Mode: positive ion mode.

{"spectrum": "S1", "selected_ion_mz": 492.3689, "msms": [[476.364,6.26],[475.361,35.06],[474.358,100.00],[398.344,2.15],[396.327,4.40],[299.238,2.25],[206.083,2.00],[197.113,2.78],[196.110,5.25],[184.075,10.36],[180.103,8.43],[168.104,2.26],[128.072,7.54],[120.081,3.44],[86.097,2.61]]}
Ion C29H50NO5+, likely [M+H]+ of C29H49NO5; structure open. Eluted at 3.5 min.
Assigned peaks: 128.072 C6H10NO2+ | 180.103 C10H14NO2+ | 396.327 C27H42NO+ | 474.358 C29H48NO4+

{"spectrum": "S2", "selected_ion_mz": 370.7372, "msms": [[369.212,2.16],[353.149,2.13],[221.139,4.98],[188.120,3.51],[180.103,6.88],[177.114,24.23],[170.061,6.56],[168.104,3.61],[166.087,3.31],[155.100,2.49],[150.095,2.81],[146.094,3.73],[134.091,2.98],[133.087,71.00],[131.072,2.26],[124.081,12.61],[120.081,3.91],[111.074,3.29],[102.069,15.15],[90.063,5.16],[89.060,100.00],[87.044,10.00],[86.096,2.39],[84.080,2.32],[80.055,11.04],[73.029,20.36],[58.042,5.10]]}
By mass alone: 89.060 C4H9O2+, 87.044 C4H7O2+, 73.029 C3H5O2+. Commonly read as 89.060 (polyethylene glycol unit), though other structures fit. Eluted at 3.3 min.

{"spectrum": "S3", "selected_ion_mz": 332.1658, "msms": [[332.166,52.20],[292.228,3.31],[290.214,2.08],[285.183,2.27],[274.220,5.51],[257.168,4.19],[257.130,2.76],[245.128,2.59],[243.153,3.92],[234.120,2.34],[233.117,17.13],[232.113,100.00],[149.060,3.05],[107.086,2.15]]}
Tentative formulas, best first: C15H27NO5P+ (score 0.13, explains 83%); C14H26N3O4S+ (score 0.10, explains 83%). Eluted at 3.7 min.

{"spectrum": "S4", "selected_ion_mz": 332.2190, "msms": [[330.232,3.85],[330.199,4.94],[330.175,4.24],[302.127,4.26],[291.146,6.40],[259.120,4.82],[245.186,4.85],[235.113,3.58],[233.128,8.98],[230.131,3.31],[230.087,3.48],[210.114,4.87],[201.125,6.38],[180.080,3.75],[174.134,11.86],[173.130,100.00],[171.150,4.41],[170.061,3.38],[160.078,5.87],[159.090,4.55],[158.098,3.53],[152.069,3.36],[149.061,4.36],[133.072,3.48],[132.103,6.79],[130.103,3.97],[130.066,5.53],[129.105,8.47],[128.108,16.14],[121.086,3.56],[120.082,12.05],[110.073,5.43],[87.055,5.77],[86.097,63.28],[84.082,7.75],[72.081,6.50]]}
Ion C15H30N3O5+, likely [M+H]+ of C15H29N3O5; structure open. A better scan would help confirm this. Eluted at 2.9 min.
Assigned peaks: 72.081 C4H10N+ | 84.082 C5H10N+ | 86.097 C5H12N+ | 87.055 C3H7N2O+ | 110.073 C5H8N3+ | 120.082 C8H10N+ | 128.108 C7H14NO+ | 129.105 C6H13N2O+ | 130.066 C9H8N+ | 132.103 C6H14NO2+ | 149.061 C9H9O2+ | 160.078 C10H10NO+ | 171.150 C9H19N2O+ | 173.130 C8H17N2O2+ | 201.125 C9H17N2O3+ | 233.128 C13H17N2O2+ | 245.186 C12H25N2O3+
Structure candidates for C15H29N3O5 [M+H]+, most likely first: 0.05 Ser-Ile-Ile, CCC(C)C(NC(=O)C(NC(=O)C(N)CO)C(C)CC)C(=O)O | 0.03 Ser-Ile-Leu, CCC(C)C(NC(=O)C(N)CO)C(=O)NC(CC(C)C)C(=O)O | 0.03 Ser-Leu-Leu, CC(C)CC(NC(=O)C(CC(C)C)NC(=O)C(N)CO)C(=O)O | 0.89 none of these

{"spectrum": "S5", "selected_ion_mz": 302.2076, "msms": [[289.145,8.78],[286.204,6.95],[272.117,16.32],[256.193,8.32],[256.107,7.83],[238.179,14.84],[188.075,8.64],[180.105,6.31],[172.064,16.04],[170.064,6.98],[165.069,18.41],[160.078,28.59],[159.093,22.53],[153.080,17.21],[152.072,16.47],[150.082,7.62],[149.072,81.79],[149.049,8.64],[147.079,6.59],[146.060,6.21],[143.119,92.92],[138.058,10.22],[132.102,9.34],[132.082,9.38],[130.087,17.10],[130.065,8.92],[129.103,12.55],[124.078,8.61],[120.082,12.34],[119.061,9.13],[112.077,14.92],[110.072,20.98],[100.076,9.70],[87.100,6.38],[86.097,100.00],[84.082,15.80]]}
Tentative composition C14H28N3O4+. A better scan would help confirm this. Eluted at 2.8 min.
Assigned peaks: 84.082 C5H10N+ | 86.097 C5H12N+ | 100.076 C5H10NO+ | 110.072 C5H8N3+ | 112.077 C6H10NO+ | 119.061 C7H7N2+ | 120.082 C8H10N+ | 124.078 C7H10NO+ | 129.103 C6H13N2O+ | 130.065 C9H8N+ | 130.087 C6H12NO2+ | 132.082 C9H10N+ | 132.102 C6H14NO2+ | 143.119 C7H15N2O+ | 146.060 C9H8NO+ | 147.079 C5H11N2O3+ | 149.072 C8H9N2O+ | 152.072 C8H10NO2+ | 159.093 C10H11N2+ | 160.078 C10H10NO+ | 165.069 C8H9N2O2+
Structure candidates for C14H27N3O4 [M+H]+, most likely first: 0.11 Gly-Ile-Ile, CCC(C)C(NC(=O)C(NC(=O)CN)C(C)CC)C(=O)O | 0.03 Gly-Leu-Ile, CCC(C)C(NC(=O)C(CC(C)C)NC(=O)CN)C(=O)O | 0.03 Gly-Ile-Leu, CCC(C)C(NC(=O)CN)C(=O)NC(CC(C)C)C(=O)O | 0.83 none of these

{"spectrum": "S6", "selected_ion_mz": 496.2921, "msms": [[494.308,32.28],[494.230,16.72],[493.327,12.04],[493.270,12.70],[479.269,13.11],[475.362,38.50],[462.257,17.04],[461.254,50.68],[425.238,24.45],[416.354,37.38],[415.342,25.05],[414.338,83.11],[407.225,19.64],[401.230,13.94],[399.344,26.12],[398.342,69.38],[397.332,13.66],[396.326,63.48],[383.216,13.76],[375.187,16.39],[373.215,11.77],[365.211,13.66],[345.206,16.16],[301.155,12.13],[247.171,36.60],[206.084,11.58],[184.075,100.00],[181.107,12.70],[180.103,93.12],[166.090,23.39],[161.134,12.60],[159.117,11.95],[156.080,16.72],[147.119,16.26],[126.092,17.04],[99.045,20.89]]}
Precursor loses NH3 to 479.269, H2O + NH3 to 461.254. By mass alone: 161.134 C12H17+. Eluted at 3.8 min.

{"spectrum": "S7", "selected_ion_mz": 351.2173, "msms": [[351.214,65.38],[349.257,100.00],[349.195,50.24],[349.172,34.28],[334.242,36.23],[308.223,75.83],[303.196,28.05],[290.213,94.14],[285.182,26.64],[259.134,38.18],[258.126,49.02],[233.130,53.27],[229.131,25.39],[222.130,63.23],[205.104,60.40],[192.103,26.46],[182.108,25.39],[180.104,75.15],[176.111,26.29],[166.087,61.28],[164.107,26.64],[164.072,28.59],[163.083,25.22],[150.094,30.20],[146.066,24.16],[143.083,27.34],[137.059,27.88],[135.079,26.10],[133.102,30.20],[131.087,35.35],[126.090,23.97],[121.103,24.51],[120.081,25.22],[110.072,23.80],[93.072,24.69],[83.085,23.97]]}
By mass alone: 121.103 C9H13+, 93.072 C7H9+, 83.085 C6H11+. Eluted at 3.8 min.

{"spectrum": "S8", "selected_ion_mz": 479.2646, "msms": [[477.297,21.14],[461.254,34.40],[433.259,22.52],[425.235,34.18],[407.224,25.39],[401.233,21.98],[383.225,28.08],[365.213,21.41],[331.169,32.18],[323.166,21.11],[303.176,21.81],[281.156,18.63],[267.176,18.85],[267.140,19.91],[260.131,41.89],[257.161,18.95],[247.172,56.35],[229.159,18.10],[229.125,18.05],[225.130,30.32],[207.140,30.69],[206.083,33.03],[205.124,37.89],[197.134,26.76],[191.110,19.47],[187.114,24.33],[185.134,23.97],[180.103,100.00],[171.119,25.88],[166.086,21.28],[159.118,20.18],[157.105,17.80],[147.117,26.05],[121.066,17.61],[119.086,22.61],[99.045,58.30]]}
Ion C26H39O8+, likely [M+H]+ of C26H38O8; structure open. Eluted at 3.8 min.
Assigned peaks: 99.045 C5H7O2+ | 119.086 C9H11+ | 121.066 C8H9O+ | 147.117 C11H15+ | 159.118 C12H15+ | 171.119 C13H15+ | 185.134 C14H17+ | 187.114 C13H15O+ | 191.110 C12H15O2+ | 197.134 C15H17+ | 205.124 C13H17O2+ | 207.140 C13H19O2+ | 225.130 C16H17O+ | 229.125 C15H17O2+ | 229.159 C16H21O+ | 247.172 C16H23O2+ | 267.176 C19H23O+ | 331.169 C23H23O2+ | 365.213 C24H29O3+ | 383.225 C24H31O4+ | 401.233 C24H33O5+ | 407.224 C26H31O4+ | 425.235 C26H33O5+ | 433.259 C25H37O6+ | 461.254 C26H37O7+
Structure candidates for C26H38O8 [M+H]+, most likely first: 0.17 C=C1CC2C(C)(CCC(=O)O)C(C(C)(C)O)CCC2(C)C2C(=O)OC(C)(C(=O)OC)C(=O)C12C | 0.04 C=C1CC2C(C)(CCC(=O)O)C(C(C)(C)O)CCC2(C)C2(C(=O)OC)C(=O)C(C)(O)C(=O)C12C | 0.79 none of these

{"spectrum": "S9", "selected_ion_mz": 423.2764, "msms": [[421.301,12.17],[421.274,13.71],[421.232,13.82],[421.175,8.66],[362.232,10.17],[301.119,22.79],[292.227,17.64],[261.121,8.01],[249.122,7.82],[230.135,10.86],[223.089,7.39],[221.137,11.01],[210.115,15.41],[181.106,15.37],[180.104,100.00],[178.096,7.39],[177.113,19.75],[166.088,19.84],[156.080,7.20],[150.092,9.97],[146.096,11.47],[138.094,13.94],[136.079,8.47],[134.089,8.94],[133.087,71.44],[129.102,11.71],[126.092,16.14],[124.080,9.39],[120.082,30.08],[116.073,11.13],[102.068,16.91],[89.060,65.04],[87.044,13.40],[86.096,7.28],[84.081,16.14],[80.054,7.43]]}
By mass alone: 116.073 C5H10NO2+, 89.060 C4H9O2+, 87.044 C4H7O2+, 86.096 C5H12N+, 84.081 C5H10N+. Commonly read as 89.060 (polyethylene glycol unit), 84.081 (lysine or pipecolate immonium), though other structures fit. Eluted at 3.4 min.

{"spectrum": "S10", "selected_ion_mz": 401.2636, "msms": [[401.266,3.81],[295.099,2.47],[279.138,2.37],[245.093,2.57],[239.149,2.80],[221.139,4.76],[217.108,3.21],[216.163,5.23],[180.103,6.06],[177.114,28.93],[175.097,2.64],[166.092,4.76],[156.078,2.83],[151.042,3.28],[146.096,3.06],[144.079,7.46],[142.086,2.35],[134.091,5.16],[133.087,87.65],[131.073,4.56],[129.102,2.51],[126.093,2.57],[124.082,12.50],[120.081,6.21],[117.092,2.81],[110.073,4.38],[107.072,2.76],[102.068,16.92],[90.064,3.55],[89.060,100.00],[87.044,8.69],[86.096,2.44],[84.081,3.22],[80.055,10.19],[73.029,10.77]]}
By mass alone: 89.060 C4H9O2+, 87.044 C4H7O2+, 73.029 C3H5O2+. Commonly read as 89.060 (polyethylene glycol unit), though other structures fit. Eluted at 3.3 min.

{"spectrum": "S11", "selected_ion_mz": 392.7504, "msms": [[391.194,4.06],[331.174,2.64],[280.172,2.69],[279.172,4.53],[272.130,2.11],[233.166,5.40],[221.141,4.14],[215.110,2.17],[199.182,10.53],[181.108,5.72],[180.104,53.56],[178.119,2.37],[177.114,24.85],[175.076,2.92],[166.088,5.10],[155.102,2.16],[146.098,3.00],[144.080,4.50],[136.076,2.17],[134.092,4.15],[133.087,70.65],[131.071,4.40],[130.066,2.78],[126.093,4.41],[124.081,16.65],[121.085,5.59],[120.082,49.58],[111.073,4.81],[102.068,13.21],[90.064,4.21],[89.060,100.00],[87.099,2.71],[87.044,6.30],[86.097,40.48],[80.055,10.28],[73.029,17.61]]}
By mass alone: 89.060 C4H9O2+, 87.044 C4H7O2+, 86.097 C5H12N+, 73.029 C3H5O2+. Commonly read as 89.060 (polyethylene glycol unit), 86.097 (leucine or isoleucine immonium), though other structures fit. Eluted at 3.3 min.

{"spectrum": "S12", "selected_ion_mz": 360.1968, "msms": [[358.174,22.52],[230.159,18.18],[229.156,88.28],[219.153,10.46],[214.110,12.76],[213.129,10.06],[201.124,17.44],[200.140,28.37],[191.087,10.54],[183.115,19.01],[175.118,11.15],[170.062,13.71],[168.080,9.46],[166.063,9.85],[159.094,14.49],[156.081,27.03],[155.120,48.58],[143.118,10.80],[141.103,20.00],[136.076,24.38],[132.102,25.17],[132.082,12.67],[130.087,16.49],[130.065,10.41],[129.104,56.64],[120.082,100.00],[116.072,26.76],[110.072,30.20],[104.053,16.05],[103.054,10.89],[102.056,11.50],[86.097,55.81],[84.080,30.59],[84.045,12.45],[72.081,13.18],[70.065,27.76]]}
Ion C16H30N3O4S+, likely [M+H]+ of C16H29N3O4S; structure open. A better scan would help confirm this. Eluted at 2.7 min.
Assigned peaks: 70.065 C4H8N+ | 72.081 C4H10N+ | 84.045 C4H6NO+ | 84.080 C5H10N+ | 86.097 C5H12N+ | 102.056 C4H8NO2+ | 103.054 C8H7+ | 104.053 C4H10NS+ | 110.072 C5H8N3+ | 116.072 C5H10NO2+ | 120.082 C8H10N+ | 129.104 C6H13N2O+ | 130.065 C9H8N+ | 130.087 C6H12NO2+ | 132.082 C9H10N+ | 132.102 C6H14NO2+ | 136.076 C8H10NO+ | 141.103 C7H13N2O+ | 143.118 C7H15N2O+ | 155.120 C8H15N2O+ | 156.081 C11H10N+ | 159.094 C10H11N2+ | 166.063 C7H8N3O2+ | 175.118 C9H19OS+ | 183.115 C9H15N2O2+ | 200.140 C9H18N3O2+ | 201.124 C9H17N2O3+ | 213.129 C15H17O+ | 214.110 C10H16NO4+ | 229.156 C11H21N2O3+
Structure candidates for C16H29N3O4S [M+H]+, most likely first: 0.09 Met-Pro-Ile, CCC(C)C(NC(=O)C1CCCN1C(=O)C(N)CCSC)C(=O)O | 0.04 Met-Pro-Leu, CSCCC(N)C(=O)N1CCCC1C(=O)NC(CC(C)C)C(=O)O | 0.87 none of these

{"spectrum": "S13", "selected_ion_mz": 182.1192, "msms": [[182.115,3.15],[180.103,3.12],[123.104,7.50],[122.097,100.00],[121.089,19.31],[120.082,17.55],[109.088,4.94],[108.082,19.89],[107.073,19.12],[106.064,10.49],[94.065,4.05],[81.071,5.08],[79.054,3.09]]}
Ion C10H16NO2+, likely [M+H]+ of C10H15NO2; structure open. Eluted at 3.9 min.
Assigned peaks: 81.071 C6H9+ | 94.065 C6H8N+ | 108.082 C7H10N+ | 120.082 C8H10N+ | 122.097 C8H12N+

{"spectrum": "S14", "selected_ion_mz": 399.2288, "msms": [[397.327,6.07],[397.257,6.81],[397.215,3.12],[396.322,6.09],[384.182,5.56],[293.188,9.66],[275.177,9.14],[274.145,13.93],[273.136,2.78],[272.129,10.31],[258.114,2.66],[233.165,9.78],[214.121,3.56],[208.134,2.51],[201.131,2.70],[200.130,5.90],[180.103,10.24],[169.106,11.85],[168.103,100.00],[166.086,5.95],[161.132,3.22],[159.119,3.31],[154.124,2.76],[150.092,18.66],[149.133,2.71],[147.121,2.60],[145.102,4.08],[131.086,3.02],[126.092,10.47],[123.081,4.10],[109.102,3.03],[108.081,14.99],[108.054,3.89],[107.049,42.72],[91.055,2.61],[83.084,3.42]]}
Ion C23H31N2O4+, likely [M+H]+ of C23H30N2O4; structure open. Eluted at 4.0 min.
Assigned peaks: 107.049 C7H7O+ | 108.081 C7H10N+ | 123.081 C8H11O+ | 126.092 C7H12NO+ | 145.102 C11H13+ | 150.092 C9H12NO+ | 166.086 C9H12NO2+ | 168.103 C9H14NO2+ | 180.103 C10H14NO2+ | 200.130 C10H18NO3+ | 233.165 C14H21N2O+ | 272.129 C16H18NO3+ | 274.145 C16H20NO3+ | 275.177 C16H23N2O2+ | 293.188 C16H25N2O3+

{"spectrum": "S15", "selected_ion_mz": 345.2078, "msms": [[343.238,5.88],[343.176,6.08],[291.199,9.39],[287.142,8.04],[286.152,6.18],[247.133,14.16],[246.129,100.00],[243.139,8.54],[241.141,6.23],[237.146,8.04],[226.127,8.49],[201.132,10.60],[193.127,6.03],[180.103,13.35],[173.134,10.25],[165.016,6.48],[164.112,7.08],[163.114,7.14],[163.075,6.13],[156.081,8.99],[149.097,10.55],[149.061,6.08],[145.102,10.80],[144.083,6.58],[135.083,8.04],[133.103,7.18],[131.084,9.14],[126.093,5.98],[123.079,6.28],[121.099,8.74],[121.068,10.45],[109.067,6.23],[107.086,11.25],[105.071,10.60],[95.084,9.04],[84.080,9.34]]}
Tentative composition C21H29O4+. Eluted at 3.8 min.
Assigned peaks: 105.071 C8H9+ | 107.086 C8H11+ | 109.067 C7H9O+ | 133.103 C10H13+ | 135.083 C9H11O+ | 145.102 C11H13+ | 149.061 C9H9O2+ | 149.097 C10H13O+ | 163.075 C10H11O2+ | 163.114 C11H15O+ | 173.134 C13H17+ | 243.139 C16H19O2+ | 291.199 C18H27O3+
Structure candidates, most likely first: 0.22 Formebolone, CC12C=C(C=O)C(=O)C=C1CCC1C2C(O)CC2(C)C1CCC2(C)O as [M+H]+ | 0.09 Hydrocortisone, CC12CCC(=O)C=C1CCC1C2C(O)CC2(C)C1CCC2(O)C(=O)CO as [M+H-H2O]+ | 0.06 21-hydroxypregn-4-ene-3,11,20-trione, CC12CCC(=O)C=C1CCC1C2C(=O)CC2(C)C(C(=O)CO)CCC12 as [M+H]+ | 0.63 none of these

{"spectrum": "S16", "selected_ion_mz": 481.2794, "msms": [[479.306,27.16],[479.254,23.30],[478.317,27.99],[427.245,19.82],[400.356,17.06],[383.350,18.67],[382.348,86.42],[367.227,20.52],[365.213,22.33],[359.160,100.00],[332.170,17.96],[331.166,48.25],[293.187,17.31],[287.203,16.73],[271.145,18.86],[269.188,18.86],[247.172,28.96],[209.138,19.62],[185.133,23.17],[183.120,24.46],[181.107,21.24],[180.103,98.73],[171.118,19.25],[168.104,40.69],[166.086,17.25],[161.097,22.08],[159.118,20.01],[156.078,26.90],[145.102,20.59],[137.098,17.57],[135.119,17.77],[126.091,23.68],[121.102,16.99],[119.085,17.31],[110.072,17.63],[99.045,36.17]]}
Precursor loses 3 H2O to 427.245. By mass alone: 135.119 C10H15+. Eluted at 3.8 min.

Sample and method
Source: Homo sapiens
Mass spectrometer: maXis
Study design: NIST research grade test materials of homogenized human fecal material from vegan and omnivore donors, in lyophilized and aqueous forms, were analysed by LC-MS in positive mode. Each sample was run in triplicate injections alongside blanks and pooled QC mixes.
Material: homogenized human fecal material
Method: positive polarity, maXis Q-TOF
Study: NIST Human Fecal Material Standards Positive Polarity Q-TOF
